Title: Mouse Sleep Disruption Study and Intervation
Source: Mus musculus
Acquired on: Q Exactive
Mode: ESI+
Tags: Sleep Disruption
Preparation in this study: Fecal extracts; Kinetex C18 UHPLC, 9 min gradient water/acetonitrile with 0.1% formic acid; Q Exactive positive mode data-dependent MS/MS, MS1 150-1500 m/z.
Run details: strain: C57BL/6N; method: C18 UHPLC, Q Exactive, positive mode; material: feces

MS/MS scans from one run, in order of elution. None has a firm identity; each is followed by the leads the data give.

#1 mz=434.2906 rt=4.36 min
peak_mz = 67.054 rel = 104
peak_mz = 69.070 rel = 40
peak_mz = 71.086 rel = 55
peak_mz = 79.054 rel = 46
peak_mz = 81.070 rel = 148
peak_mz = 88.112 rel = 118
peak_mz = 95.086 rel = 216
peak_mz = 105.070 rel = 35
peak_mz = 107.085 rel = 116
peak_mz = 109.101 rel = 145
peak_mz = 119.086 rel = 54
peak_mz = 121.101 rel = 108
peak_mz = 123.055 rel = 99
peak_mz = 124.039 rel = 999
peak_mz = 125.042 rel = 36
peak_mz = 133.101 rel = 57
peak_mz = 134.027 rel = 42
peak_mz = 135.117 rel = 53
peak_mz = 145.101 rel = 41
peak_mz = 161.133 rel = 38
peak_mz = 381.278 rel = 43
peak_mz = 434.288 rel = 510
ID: Tentative composition C25H40NO5+. This spectrum alone may not be enough to confirm it.
Annotated peaks: 434.288 C25H40NO5+ (precursor); 145.101 C11H13+; 135.117 C10H15+; 133.101 C10H13+; 124.039 C6H6NO2+; 119.086 C9H11+; 109.101 C8H13+; 107.085 C8H11+; 95.086 C7H11+; 88.112 C5H14N+; 81.070 C6H9+; 79.054 C6H7+; 71.086 C5H11+; 69.070 C5H9+; 67.054 C5H7+

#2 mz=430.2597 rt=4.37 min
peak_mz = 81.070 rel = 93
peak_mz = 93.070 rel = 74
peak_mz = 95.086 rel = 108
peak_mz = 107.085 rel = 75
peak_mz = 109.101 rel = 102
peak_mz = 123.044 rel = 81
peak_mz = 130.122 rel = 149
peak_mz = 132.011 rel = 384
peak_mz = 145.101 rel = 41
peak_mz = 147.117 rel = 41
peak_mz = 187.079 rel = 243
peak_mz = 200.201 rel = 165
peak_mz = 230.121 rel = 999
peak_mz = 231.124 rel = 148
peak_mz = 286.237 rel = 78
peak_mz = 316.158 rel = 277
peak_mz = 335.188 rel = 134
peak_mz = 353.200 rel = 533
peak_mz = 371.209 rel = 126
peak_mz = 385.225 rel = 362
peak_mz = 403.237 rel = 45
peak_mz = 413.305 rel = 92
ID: Low-mass fragments fit 109.101 C8H13+, 107.085 C8H11+, 95.086 C7H11+, 93.070 C7H9+, 81.070 C6H9+. Formula: undetermined. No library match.

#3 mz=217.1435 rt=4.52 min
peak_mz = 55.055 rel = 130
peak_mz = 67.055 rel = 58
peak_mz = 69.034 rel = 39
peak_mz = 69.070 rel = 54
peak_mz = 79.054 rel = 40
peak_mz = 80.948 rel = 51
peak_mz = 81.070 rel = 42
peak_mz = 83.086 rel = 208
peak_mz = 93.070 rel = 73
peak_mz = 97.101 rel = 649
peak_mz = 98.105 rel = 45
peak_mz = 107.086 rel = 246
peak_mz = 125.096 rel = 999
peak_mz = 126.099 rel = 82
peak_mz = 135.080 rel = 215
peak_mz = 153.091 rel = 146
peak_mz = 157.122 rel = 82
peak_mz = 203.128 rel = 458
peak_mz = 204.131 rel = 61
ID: Likely Dimethyl azelate, COC(=O)CCCCCCCC(=O)OC (C11H20O4, [M+H]+).
Annotated peaks: 203.128 C10H19O4+ (loss of CH2); 157.122 C9H17O2+ (piece *CCCCCCCC(=O)OC); 153.091 C9H13O2+ (loss of C2H8O2); 135.080 C9H11O+ (loss of C2H10O3); 125.096 C8H13O+ (loss of C3H8O3); 107.086 C8H11+; 97.101 C7H13+; 93.070 C7H9+; 83.086 C6H11+; 81.070 C6H9+; 79.054 C6H7+; 69.070 C5H9+; 67.055 C5H7+; 55.055 C4H7+
Candidates for C11H20O4 [M+H]+, with the chance of each: Dimethyl azelate, COC(=O)CCCCCCCC(=O)OC: 0.70; 10-Methoxy-10-oxodecanoic acid, COC(=O)CCCCCCCCC(=O)O: 0.04; not listed: 0.26

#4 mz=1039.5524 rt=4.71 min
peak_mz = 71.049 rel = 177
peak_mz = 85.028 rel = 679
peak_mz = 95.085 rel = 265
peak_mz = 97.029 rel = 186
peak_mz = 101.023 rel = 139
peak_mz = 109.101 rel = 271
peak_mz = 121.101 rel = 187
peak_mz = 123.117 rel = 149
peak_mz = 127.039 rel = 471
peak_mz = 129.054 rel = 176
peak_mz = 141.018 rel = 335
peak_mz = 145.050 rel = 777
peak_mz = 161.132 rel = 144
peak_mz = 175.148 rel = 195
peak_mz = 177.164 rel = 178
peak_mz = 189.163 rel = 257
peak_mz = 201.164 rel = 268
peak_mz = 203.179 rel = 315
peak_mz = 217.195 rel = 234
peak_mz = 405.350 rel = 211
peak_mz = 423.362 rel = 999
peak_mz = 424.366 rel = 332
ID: [M+H]+ of C53H82O20; a weak lead is 3-Rha(1-2)Ara(1-2)GluA-22-DDMP Soyasaponenol B (NMR), CC1=C(O)C(=O)CC(OC2CC(C)(C)CC3C4=CCC5C6(C)CCC(OC7OC(C(=O)O)C(O)C(O)C7OC7OCC(O)C(O)C7OC7OC(C)C(O)C(O)C7O)C(C)(CO)C6CCC5(C)C4(C)CCC23C)O1 or something close to it. This ion alone may not settle the call.
Annotated peaks: 423.362 C30H47O+; 405.350 C30H45+; 217.195 C16H25+; 203.179 C15H23+; 201.164 C15H21+; 189.163 C14H21+; 177.164 C13H21+; 175.148 C13H19+; 161.132 C12H17+; 145.050 C6H9O4+; 141.018 C6H5O4+; 129.054 C6H9O3+; 127.039 C6H7O3+; 123.117 C9H15+; 109.101 C8H13+; 101.023 C4H5O3+; 97.029 C5H5O2+; 95.085 C7H11+; 85.028 C4H5O2+; 71.049 C4H7O+

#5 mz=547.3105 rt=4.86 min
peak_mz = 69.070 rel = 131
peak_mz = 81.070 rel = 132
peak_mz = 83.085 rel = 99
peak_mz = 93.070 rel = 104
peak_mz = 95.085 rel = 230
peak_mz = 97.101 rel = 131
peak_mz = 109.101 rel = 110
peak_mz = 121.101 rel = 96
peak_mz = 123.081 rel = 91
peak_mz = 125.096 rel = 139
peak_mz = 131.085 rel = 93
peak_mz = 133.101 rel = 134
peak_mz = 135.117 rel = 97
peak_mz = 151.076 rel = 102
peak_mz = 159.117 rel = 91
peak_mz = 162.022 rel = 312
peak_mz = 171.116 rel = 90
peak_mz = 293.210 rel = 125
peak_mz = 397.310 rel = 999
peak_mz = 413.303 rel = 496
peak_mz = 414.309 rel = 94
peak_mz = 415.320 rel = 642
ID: Low-mass fragments fit 171.116 C13H15+, 159.117 C12H15+, 135.117 C10H15+, 133.101 C10H13+, 131.085 C10H11+, 123.081 C8H11O+, 109.101 C8H13+, 97.101 C7H13+, 95.085 C7H11+, 93.070 C7H9+, 83.085 C6H11+, 81.070 C6H9+, 69.070 C5H9+. Formula: undetermined. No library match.

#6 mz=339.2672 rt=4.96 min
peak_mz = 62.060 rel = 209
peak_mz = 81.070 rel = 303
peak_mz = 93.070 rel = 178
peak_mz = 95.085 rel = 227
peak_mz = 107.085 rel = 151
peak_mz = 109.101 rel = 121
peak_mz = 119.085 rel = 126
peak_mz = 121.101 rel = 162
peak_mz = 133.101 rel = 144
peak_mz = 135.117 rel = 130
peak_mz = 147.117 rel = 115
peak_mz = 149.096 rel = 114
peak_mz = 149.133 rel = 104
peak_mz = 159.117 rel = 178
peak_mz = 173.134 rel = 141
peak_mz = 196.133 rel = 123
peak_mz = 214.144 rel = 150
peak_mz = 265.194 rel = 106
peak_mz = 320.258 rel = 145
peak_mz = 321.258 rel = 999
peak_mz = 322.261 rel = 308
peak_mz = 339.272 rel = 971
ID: Losses from the precursor: H2O to 321.258. Low-mass fragments fit 159.117 C12H15+, 149.133 C11H17+, 147.117 C11H15+, 135.117 C10H15+, 133.101 C10H13+, 119.085 C9H11+, 109.101 C8H13+, 107.085 C8H11+, 95.085 C7H11+, 93.070 C7H9+, 81.070 C6H9+, 62.060 C2H8NO+. Formula: undetermined. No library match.
